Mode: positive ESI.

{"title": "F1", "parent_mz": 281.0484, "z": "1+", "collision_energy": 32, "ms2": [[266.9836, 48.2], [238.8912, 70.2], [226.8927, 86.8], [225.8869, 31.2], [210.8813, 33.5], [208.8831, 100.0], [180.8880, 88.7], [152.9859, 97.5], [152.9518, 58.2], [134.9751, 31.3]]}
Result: Likely inorganic or metal-containing ion. Retention time: 19.4 min.

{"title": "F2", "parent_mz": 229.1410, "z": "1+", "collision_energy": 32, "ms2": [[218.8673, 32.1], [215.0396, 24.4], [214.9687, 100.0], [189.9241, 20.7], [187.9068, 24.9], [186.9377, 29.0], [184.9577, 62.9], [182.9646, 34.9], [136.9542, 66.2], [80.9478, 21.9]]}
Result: Likely inorganic or metal-containing ion. The spectrum may be mixed. Retention time: 19.4 min.

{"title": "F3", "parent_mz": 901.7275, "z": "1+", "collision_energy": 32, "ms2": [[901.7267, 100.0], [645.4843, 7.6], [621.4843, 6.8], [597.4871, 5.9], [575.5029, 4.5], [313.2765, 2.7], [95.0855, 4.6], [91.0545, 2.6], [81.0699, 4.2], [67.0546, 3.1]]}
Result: Tentative composition C57H98NaO6+. Retention time: 19.4 min.
Peak formulas, by exact mass: 901.7267: C57H98NaO6+ precursor; 645.4843: C41H66NaO4+; 621.4843: C39H66NaO4+; 95.0855: C7H11+; 91.0545: C7H7+; 81.0699: C6H9+; 67.0546: C5H7+

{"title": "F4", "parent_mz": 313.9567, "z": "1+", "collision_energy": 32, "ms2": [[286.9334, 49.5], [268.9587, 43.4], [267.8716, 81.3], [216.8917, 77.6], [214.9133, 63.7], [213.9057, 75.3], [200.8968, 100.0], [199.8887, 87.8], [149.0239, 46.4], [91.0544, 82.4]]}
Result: Likely inorganic or metal-containing ion. Retention time: 19.4 min.

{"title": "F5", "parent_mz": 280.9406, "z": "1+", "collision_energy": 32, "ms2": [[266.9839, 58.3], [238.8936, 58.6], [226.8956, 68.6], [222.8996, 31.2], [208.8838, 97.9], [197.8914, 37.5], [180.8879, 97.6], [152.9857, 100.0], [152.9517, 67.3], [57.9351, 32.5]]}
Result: Likely inorganic or metal-containing ion. The spectrum may be mixed. Retention time: 19.4 min.

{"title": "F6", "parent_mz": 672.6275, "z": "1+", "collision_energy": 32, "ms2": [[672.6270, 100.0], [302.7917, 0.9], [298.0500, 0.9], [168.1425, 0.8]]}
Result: Ion formula C42H83NNaO3+; adduct and structure open. This ion alone may not settle the call. Retention time: 19.4 min.

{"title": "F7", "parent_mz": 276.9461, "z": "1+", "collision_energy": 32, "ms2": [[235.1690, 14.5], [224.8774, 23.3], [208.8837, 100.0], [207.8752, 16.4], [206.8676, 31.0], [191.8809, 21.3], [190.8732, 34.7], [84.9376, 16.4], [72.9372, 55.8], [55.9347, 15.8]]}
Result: Likely inorganic or metal-containing ion. Retention time: 19.4 min.

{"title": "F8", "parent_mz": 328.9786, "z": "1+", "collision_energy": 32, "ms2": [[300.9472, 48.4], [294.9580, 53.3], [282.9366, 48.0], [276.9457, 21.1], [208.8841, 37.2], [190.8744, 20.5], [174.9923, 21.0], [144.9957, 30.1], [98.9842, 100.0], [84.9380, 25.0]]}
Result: Likely inorganic or metal-containing ion. Retention time: 19.4 min.

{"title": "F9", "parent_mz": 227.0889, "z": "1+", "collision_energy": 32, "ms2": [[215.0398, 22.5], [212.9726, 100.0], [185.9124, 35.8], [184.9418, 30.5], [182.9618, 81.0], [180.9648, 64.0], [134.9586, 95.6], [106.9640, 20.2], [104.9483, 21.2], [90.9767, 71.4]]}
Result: Likely inorganic or metal-containing ion. The spectrum may be mixed. Retention time: 19.4 min.

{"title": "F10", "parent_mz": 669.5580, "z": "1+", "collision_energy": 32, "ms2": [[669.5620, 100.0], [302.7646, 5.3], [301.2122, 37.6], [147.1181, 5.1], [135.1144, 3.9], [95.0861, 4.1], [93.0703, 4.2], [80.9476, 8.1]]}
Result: Ion formula C45H74NaO2+; adduct and structure open. This scan alone may not settle the call. Retention time: 19.4 min.

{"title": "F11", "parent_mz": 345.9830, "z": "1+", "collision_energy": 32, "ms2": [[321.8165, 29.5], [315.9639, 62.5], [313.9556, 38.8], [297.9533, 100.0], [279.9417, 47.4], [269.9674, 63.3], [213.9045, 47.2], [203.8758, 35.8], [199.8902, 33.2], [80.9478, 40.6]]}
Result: Likely inorganic or metal-containing ion. Retention time: 19.5 min.

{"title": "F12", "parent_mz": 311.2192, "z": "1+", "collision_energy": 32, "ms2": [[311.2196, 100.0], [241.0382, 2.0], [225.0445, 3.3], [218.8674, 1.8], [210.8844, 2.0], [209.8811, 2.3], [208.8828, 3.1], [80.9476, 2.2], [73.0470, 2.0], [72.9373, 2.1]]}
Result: Reads as magnesium adduct ion (MgC18H32ONa+). This scan alone may not settle the call. Retention time: 19.5 min.

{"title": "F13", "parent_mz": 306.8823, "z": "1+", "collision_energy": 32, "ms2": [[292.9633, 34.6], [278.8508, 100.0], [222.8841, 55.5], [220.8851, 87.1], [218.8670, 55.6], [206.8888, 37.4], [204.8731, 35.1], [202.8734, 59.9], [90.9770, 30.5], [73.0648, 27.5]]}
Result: Likely inorganic or metal-containing ion. The spectrum may be mixed. Retention time: 19.5 min.

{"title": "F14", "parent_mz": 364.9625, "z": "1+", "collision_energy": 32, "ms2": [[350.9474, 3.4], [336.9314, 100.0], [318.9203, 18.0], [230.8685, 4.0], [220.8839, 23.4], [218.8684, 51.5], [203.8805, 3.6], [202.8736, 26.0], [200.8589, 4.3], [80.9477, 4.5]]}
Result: Likely inorganic or metal-containing ion. Retention time: 19.5 min.

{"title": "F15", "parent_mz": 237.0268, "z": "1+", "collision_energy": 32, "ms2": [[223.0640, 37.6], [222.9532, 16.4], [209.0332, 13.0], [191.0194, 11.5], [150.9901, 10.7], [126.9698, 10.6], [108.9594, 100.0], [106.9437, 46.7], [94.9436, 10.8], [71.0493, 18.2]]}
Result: Low-mass fragments fit 71.0493 C4H7O+. No formula scored well. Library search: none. The spectrum may be mixed. Retention time: 19.5 min.

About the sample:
Source: Homo sapiens
MS platform: Thermo Q Exactive HF-X Orbitrap
Study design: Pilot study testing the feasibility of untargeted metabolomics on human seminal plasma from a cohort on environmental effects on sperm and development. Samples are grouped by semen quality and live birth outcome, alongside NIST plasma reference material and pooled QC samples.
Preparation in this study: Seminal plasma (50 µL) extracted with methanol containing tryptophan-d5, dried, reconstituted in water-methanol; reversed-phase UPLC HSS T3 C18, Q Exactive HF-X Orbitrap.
Material: seminal plasma
Birth outcome: Live birth
Clinical group: low semen quality
Run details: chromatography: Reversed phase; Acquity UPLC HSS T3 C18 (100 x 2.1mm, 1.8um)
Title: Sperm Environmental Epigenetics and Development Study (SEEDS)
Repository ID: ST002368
